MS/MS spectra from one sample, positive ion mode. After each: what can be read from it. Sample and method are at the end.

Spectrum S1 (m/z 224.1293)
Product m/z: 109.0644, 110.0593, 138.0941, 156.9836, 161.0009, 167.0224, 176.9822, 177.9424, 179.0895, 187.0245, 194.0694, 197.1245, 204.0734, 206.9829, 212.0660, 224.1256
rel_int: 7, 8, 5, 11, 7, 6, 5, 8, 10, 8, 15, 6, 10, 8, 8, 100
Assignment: Ion formula probably C10H19NNaO3+. Another ion of the same compound would help confirm this. It comes off at 3.1 min.

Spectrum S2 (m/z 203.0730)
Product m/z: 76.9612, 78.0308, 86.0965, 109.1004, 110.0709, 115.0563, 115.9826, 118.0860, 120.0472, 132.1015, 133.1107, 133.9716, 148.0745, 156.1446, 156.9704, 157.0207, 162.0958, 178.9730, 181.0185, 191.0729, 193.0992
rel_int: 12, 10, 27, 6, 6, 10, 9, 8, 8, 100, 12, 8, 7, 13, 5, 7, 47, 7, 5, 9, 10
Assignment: No formula scored well. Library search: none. It comes off at 3.1 min.

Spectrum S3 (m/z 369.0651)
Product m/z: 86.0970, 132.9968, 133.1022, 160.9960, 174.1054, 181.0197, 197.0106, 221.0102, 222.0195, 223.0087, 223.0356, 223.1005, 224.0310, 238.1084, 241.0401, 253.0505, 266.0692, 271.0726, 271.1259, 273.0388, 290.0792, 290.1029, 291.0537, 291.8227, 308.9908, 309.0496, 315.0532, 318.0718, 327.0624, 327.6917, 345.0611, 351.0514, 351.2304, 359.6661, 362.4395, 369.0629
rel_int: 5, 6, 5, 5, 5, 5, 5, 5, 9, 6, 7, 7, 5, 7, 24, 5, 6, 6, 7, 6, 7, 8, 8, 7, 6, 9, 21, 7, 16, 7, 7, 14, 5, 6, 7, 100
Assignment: Neutral losses: C6H10O4 to 223.0087. By mass alone: 86.0970 C5H12N+. Possible markers: 86.0970 (leucine or isoleucine immonium). No formula scored well. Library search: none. It comes off at 3.5 min.

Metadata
Species: Homo sapiens
MS platform: impact
Preparation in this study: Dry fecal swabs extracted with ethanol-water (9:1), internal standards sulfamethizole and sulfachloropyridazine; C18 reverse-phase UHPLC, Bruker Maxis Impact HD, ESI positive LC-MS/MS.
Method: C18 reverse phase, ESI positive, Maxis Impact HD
Time: day 18
Extract: ethanol-water (9:1)
Material: feces
Clinical group: healthy
Title: Malawi Legume Study
Tags: Stool, metabolomics
Repository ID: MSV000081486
